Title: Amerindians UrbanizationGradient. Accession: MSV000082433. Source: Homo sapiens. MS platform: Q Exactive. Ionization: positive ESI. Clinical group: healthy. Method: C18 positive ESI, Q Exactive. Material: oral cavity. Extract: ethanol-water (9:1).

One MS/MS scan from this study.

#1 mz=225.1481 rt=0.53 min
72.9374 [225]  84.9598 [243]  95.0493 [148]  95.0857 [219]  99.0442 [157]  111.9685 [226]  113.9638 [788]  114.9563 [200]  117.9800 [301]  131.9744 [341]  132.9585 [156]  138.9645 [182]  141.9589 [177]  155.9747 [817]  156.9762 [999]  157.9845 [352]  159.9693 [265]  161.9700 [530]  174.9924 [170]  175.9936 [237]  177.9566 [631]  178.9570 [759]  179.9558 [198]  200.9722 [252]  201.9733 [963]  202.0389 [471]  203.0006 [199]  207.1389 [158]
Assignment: Losses from the precursor: H2O to 207.1389. Tentative composition C13H21O3+. A better scan would help confirm this. Much of the strong signal is not assigned to this ion.
